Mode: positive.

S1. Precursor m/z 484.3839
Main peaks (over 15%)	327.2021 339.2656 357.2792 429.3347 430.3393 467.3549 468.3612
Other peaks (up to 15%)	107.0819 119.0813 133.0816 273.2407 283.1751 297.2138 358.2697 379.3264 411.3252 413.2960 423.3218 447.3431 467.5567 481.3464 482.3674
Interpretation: Composition C24H54NO8+; not identified further. A better scan would help confirm this. It comes off at 23.6 min.

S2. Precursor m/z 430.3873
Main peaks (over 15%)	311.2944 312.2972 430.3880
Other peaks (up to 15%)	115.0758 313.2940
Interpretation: [M]+ of C25H52NO4; a weak lead is bis(2-hydroxyethyl)-methyl-(2-octadecanoyloxyethyl)azanium, CCCCCCCCCCCCCCCCCC(=O)OCC[N+](C)(CCO)CCO or something close to it. Confidence 0.62. It comes off at 22.6 min.
Possible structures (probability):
- 0.62 bis(2-hydroxyethyl)-methyl-(2-octadecanoyloxyethyl)azanium, CCCCCCCCCCCCCCCCCC(=O)OCC[N+](C)(CCO)CCO as [M]+
- 0.04 2-(2-prop-2-enoxyethoxy)ethyl octadecanoate, C=CCOCCOCCOC(=O)CCCCCCCCCCCCCCCCC as [M+NH4]+
- 0.03 2-[2-[2-(methylamino)ethoxy]ethoxy]ethyl octadecanoate, CCCCCCCCCCCCCCCCCC(=O)OCCOCCOCCNC as [M+H]+
- 0.31 something else
Annotated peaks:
- 115.0758 C6H11O2+
- 311.2944 C20H39O2+
- 430.3880 C25H52NO4+ (precursor)

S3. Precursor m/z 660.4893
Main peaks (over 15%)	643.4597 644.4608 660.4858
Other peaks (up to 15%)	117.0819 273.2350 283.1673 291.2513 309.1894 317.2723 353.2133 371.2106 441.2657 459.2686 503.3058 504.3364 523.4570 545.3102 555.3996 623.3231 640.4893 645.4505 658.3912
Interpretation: Tentative composition C32H70NO12+. Likely class: Organooxygen compounds. A better scan would help confirm this. Confidence 0.77. It comes off at 23.2 min.
Annotated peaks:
- 283.1673 C19H23O2+
- 291.2513 C16H35O4+
- 309.1894 C14H29O7+
- 503.3058 C22H47O12+
- 643.4597 C32H67O12+
- 644.4608 C31H66NO12+
- 660.4858 C32H70NO12+ (precursor)

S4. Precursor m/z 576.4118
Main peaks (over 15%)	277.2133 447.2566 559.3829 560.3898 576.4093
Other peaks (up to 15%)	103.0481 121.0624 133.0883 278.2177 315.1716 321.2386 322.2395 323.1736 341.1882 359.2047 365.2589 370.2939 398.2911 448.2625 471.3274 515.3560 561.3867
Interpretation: Tentatively Anapoe-X-114, CC(C)(C)CC(C)(C)c1ccc(OCCOCCOCCOCCOCCOCCOCCOCCO)cc1 (C30H54O9, [M+NH4]+). Likely class: Benzene and substituted derivatives. Confidence 0.63. It comes off at 23.8 min.
Possible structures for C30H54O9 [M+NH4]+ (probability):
- 0.63 Anapoe-X-114, CC(C)(C)CC(C)(C)c1ccc(OCCOCCOCCOCCOCCOCCOCCOCCO)cc1
- 0.37 something else
Annotated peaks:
- 121.0624 C8H9O+
- 277.2133 C18H29O2+
- 359.2047 C18H31O7+
- 447.2566 C22H39O9+
- 515.3560 C28H51O8+
- 559.3829 C30H55O9+
- 576.4093 C30H58NO9+ (precursor)

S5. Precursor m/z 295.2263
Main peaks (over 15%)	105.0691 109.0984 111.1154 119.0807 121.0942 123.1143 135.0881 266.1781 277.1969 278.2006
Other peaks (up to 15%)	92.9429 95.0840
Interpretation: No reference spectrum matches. Formula: undetermined. Losses from the precursor: NH3 to 278.2006. By mass alone: 111.1154 C8H15+. It comes off at 22.0 min.

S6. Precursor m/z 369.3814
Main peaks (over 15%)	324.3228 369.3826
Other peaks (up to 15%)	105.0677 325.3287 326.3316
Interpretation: [M+H]+ of C23H48N2O; probably Stearamidopropyl dimethylamine, CCCCCCCCCCCCCCCCCC(=O)NCCCN(C)C or a near isomer. Likely class: Fatty Acyls. A better scan would help confirm this. Confidence 0.72. It comes off at 22.1 min.
Possible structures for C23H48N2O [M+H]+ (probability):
- 0.72 Stearamidopropyl dimethylamine, CCCCCCCCCCCCCCCCCC(=O)NCCCN(C)C
- 0.28 something else
Annotated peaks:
- 324.3228 C21H42NO+
- 369.3826 C23H49N2O+ (precursor)

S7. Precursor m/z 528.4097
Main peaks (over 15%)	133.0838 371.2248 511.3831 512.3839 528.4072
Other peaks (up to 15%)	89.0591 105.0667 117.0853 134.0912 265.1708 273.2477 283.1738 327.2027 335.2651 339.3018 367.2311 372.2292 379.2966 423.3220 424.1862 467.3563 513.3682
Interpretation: C26H58NO9+; most likely C26H54O9 as [M+NH4]+. No structure assigned. Likely class: Organooxygen compounds. A better scan would help confirm this. Confidence 0.92. It comes off at 23.5 min.
Possible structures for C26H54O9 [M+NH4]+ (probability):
- 0.43 CCCCCCCCCCOCCOCCOCCOCCOCCOCCOCCOCCO
- 0.04 CC(C)CCCCCCCOCCOCCOCCOCCOCCOCCOCCOCCO
- 0.04 CCCCCC(CCC)COCCOCCOCCOCCOCCOCCOCCOCCO
- 0.49 something else
Annotated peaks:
- 89.0591 C4H9O2+
- 133.0838 C6H13O3+
- 283.1738 C12H27O7+
- 327.2027 C14H31O8+
- 371.2248 C16H35O9+
- 467.3563 C24H51O8+
- 511.3831 C26H55O9+
- 528.4072 C26H58NO9+ (precursor)

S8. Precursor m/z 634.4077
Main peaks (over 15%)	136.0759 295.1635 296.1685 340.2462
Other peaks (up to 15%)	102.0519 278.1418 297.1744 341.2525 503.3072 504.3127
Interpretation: Tentative composition C34H56N3O8+. Confidence 0.53. It comes off at 23.4 min.
Possible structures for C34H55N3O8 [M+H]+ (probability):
- 0.10 CCCCCCCCCCCCCC(=O)NC(CCC(=O)O)C(=O)NC(CC(C)C)C(=O)NC(Cc1ccc(O)cc1)C(=O)O (in silico)
- 0.90 something else
Annotated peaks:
- 136.0759 C8H10NO+
- 295.1635 C15H23N2O4+

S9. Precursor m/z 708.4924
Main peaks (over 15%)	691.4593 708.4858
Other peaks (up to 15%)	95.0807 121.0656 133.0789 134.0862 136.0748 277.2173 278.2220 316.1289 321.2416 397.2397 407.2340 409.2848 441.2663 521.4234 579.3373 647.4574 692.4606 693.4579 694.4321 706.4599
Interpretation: Tentative composition C36H70NO12+. Confidence 0.67. It comes off at 23.5 min.
Annotated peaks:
- 121.0656 C8H9O+
- 277.2173 C18H29O2+
- 321.2416 C20H33O3+
- 397.2397 C18H37O9+
- 441.2663 C20H41O10+
- 579.3373 C28H51O12+
- 691.4593 C36H67O12+
- 708.4858 C36H70NO12+ (precursor)

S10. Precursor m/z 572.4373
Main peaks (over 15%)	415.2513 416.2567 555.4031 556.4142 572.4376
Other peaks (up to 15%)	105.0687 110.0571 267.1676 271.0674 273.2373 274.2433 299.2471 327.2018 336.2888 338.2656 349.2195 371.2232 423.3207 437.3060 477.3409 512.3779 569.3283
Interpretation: C28H62NO10+; most likely C28H58O10 as [M+NH4]+. No structure assigned. Likely class: Organooxygen compounds. A better scan would help confirm this. Confidence 0.81. It comes off at 23.4 min.
Possible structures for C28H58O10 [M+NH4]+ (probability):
- 0.40 CCCCCCCCCCOCCOCCOCCOCCOCCOCCOCCOCCOCCO
- 0.03 CC(C)CCCCCCCOCCOCCOCCOCCOCCOCCOCCOCCOCCO
- 0.57 something else
Annotated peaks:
- 105.0687 C8H9+
- 327.2018 C14H31O8+
- 371.2232 C16H35O9+
- 415.2513 C18H39O10+
- 477.3409 C25H49O8+
- 512.3779 C25H54NO9+
- 555.4031 C28H59O10+
- 572.4376 C28H62NO10+ (precursor)

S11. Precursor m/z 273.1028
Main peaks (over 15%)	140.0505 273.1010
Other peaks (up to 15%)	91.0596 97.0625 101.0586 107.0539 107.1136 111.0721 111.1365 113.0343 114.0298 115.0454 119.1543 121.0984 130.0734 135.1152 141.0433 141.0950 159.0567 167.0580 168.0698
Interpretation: Composition C18H13N2O+; not identified further. A better scan would help confirm this. It comes off at 22.0 min.

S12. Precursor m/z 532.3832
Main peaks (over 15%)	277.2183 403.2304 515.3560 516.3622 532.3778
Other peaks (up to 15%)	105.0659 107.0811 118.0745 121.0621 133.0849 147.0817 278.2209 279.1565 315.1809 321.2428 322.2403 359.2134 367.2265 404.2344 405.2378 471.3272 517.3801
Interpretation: Tentatively CC(C)(C)CC(C)(C)c1ccc(OCCOCCOCCOCCOCCOCCOCCO)cc1 (C28H50O8, [M+NH4]+). Likely class: Benzene and substituted derivatives. Confidence 0.62. It comes off at 23.9 min.
Possible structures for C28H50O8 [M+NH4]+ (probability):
- 0.62 CC(C)(C)CC(C)(C)c1ccc(OCCOCCOCCOCCOCCOCCOCCO)cc1
- 0.03 CCCCCC(C)(C)c1ccc(OCCOCCOCCOCCOCCOCCOCCO)cc1
- 0.35 something else
Annotated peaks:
- 315.1809 C16H27O6+
- 403.2304 C20H35O8+
- 515.3560 C28H51O8+
- 532.3778 C28H54NO8+ (precursor)

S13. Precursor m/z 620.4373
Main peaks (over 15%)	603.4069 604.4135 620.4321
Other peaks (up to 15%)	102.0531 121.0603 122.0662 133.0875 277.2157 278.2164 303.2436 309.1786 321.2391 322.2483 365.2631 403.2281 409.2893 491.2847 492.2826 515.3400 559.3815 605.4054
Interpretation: C32H62NO10+; most likely C32H58O10 as [M+NH4]+. No structure assigned. Confidence 0.87. It comes off at 23.7 min.
Possible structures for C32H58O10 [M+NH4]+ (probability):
- 0.51 Igepal CA, CC(C)(C)CC(C)(C)c1ccc(OCCOCCOCCOCCOCCOCCOCCOCCOCCO)cc1
- 0.49 something else
Annotated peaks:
- 277.2157 C18H29O2+
- 321.2391 C20H33O3+
- 491.2847 C24H43O10+
- 492.2826 C23H42NO10+
- 559.3815 C30H55O9+
- 603.4069 C32H59O10+
- 620.4321 C32H62NO10+ (precursor)

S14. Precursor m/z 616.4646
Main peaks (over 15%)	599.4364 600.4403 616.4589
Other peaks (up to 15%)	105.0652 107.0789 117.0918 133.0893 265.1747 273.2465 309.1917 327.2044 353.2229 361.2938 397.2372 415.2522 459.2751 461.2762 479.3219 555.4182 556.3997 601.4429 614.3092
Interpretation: C30H66NO11+; most likely C30H62O11 as [M+NH4]+. No structure assigned. Likely class: Organooxygen compounds. A better scan would help confirm this. Confidence 0.92. It comes off at 23.3 min.
Possible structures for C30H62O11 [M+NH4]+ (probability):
- 0.47 CCCCCCCCCCOCCOCCOCCOCCOCCOCCOCCOCCOCCOCCO
- 0.53 something else
Annotated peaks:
- 117.0918 C6H13O2+
- 415.2522 C18H39O10+
- 459.2751 C20H43O11+
- 556.3997 C27H58NO10+
- 599.4364 C30H63O11+
- 616.4589 C30H66NO11+ (precursor)

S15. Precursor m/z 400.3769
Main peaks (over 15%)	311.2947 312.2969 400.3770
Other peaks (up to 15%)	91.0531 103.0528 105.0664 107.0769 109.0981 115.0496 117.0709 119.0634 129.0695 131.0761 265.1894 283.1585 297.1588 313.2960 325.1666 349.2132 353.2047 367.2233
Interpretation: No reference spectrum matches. Formula candidates: C24H50NO3+, score 0.28. It comes off at 23.1 min.

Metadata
Species: Bacillus velezensis
MS platform: micrOTOF-Q II
Preparation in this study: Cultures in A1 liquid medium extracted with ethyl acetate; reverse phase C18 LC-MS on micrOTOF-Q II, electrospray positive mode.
Sample: material: bacterial culture extract; insecticidal activity class: C; method: C18 reverse phase, ESI positive, micrOTOF-Q II; medium: A1 liquid medium; extract: ethyl acetate
Title: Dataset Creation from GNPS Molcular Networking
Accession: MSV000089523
